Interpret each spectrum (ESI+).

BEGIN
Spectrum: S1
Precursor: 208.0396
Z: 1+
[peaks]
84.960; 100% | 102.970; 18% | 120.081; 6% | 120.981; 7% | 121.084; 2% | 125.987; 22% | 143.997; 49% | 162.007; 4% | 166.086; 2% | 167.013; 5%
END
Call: Probably not a sample metabolite as such: calcium adduct ion, CaC7H10N3O2+. Estimated probability 0.80. Eluted at 0.3 min.

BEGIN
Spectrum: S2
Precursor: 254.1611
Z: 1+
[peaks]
70.065; 4% = C4H8N+ (loss of C7H12N4O2) | 125.071; 2% = C6H9N2O+ (loss of C5H11N3O) | 166.134; 4% = C9H16N3+ (loss of C2H4N2O2) | 167.118; 9% = C9H15N2O+ (loss of C2H5N3O) | 194.129; 42% = C10H16N3O+ (loss of CH4N2O) | 195.113; 44% = C10H15N2O2+ (loss of CH5N3) | 196.117; 5% | 220.108; 3% | 237.135; 6% = C11H17N4O2+ (loss of NH3) | 254.161; 100% = precursor
END
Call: [M+H]+ of C11H19N5O2; a weak lead is Verpacamide A, NC(N)=NCCCC1NC(=O)C2CCCN2C1=O or something close to it. Class: Carboxylic acids and derivatives. Estimated probability 0.59. Eluted at 0.8 min.
Chance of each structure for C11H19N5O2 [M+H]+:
- Verpacamide A, NC(N)=NCCCC1NC(=O)C2CCCN2C1=O: 59%
- something else: 41%

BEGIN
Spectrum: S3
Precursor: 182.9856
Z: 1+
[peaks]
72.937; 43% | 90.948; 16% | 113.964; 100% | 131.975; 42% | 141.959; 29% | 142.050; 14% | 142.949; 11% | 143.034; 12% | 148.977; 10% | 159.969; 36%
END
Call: Likely inorganic or metal-containing ion. Estimated probability 0.80. Eluted at 0.3 min.

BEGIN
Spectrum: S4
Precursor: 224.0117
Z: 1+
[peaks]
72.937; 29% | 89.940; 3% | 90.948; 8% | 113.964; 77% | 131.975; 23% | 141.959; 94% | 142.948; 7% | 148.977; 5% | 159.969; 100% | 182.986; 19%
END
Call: Likely inorganic or metal-containing ion. Estimated probability 0.80. Eluted at 0.3 min.

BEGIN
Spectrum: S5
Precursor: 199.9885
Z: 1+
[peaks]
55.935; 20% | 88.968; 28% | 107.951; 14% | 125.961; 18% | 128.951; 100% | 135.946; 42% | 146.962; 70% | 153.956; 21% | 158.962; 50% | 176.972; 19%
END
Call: Likely inorganic or metal-containing ion. Estimated probability 0.80. Eluted at 0.3 min.

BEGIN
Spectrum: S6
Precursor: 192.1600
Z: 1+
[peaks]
98.096; 13% = C6H12N+ (loss of C3H10O3) | 116.107; 9% = C6H14NO+ (loss of C3H8O2) | 128.020; 16% | 128.024; 4% | 152.071; 4% | 154.942; 3% | 156.138; 14% = C9H18NO+ (loss of 2 H2O) | 172.953; 4% | 174.149; 53% = C9H20NO2+ (loss of H2O) | 192.160; 100% = precursor
END
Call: [M+H]+ of C9H21NO3, probably Triisopropanolamine, CC(O)CN(CC(C)O)CC(C)O. Class: Organonitrogen compounds. Estimated probability 0.90. Eluted at 0.3 min.
Chance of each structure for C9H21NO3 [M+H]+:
- Triisopropanolamine, CC(O)CN(CC(C)O)CC(C)O: 90%
- something else: 10%

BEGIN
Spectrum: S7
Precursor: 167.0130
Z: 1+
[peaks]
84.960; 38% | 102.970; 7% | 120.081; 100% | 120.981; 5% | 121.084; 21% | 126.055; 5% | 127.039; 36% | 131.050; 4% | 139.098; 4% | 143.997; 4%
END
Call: Probably not a sample metabolite as such: calcium adduct ion, CaC5H7N2O2+. This scan alone may not settle the call. Estimated probability 0.84. Eluted at 0.1 min.

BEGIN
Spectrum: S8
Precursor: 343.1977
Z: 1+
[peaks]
70.065; 69% = C4H8N+ | 72.081; 20% = C4H10N+ | 130.050; 10% = C5H8NO3+ | 147.077; 47% = C5H11N2O3+ (loss of C10H16N2O2) | 169.134; 14% = C9H17N2O+ (loss of C6H10N2O4) | 197.129; 19% = C10H17N2O2+ (loss of C5H10N2O3) | 227.103; 10% = C10H15N2O4+ (loss of C5H12N2O) | 244.129; 100% = C10H18N3O4+ (loss of C5H9NO) | 245.133; 11% | 343.198; 27% = precursor
END
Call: [M+H]+ of C15H26N4O5; a weak lead is Val-Pro-Gln, CC(C)C(N)C(=O)N1CCCC1C(=O)NC(CCC(N)=O)C(=O)O or something close to it. Class: Carboxylic acids and derivatives. Estimated probability 0.70. Eluted at 0.9 min.
Chance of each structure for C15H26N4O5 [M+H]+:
- Val-Pro-Gln, CC(C)C(N)C(=O)N1CCCC1C(=O)NC(CCC(N)=O)C(=O)O: 70%
- something else: 30%

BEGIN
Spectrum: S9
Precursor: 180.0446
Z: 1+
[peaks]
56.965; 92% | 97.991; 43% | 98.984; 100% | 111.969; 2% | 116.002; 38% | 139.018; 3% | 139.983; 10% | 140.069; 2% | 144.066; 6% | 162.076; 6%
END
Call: Probably not a sample metabolite as such: calcium adduct ion, CaC6H10N3O+. Estimated probability 0.73. Eluted at 0.4 min.

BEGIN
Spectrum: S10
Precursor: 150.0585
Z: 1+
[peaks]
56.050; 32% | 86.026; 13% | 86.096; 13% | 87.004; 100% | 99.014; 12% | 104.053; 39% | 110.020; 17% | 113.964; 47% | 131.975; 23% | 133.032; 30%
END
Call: The ion is C5H12NO2S+. Some main peaks are unassigned, so the spectrum may be mixed. Eluted at 0.1 min.

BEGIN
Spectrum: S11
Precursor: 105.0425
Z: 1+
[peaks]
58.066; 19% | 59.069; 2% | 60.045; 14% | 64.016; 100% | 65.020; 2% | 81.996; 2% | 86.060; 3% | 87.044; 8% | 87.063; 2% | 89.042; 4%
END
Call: Low-mass fragments fit 60.045 C2H6NO+. Eluted at 0.1 min.

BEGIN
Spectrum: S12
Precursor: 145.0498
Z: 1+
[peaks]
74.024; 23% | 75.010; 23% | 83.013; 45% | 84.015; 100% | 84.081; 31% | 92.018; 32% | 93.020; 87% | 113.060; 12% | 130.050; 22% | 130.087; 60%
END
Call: Low-mass fragments fit 113.060 C6H9O2+, 83.013 C4H3O2+, 74.024 C2H4NO2+. Eluted at 0.2 min.

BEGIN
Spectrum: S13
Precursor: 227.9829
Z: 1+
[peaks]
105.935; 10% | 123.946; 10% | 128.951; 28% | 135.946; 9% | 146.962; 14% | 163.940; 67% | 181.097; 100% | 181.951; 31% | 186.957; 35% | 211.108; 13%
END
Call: Likely inorganic or metal-containing ion. Estimated probability 0.80. Eluted at 0.3 min.

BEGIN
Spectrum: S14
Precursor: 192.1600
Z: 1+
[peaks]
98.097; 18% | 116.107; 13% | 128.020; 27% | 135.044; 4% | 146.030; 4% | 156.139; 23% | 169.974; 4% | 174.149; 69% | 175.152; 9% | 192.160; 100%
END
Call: Precursor loses H2O to 174.149, 2 H2O to 156.139. Low-mass fragments fit 174.149 C9H20NO2+, 116.107 C6H14NO+. Eluted at 0.1 min.

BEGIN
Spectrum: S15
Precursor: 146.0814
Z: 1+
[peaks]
64.016; 34% | 81.034; 38% = C5H5O+ (loss of CH7NO2) | 86.060; 29% = C4H8NO+ (loss of C2H4O2) | 100.048; 61% | 100.076; 26% = C5H10NO+ (loss of CH2O2) | 100.112; 26% | 110.060; 25% = C6H8NO+ (loss of 2 H2O) | 111.044; 33% = C6H7O2+ (loss of H2O + NH3) | 128.071; 52% = C6H10NO2+ (loss of H2O) | 146.082; 100% = precursor
END
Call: The ion is C6H12NO3+. Estimated probability 0.93. Eluted at 0.1 min.

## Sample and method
Species: Staphylococcus aureus
Acquired on: Q Exactive
Preparation in this study: Culture supernatants sampled every 30 min up to 210 min; reverse phase C18 LC-MS/MS, positive electrospray, Q Exactive.
Sample: time: 150 min; material: culture supernatant; medium: RPMI + 10% LB; method: C18 reverse phase, positive mode, Q Exactive
Study: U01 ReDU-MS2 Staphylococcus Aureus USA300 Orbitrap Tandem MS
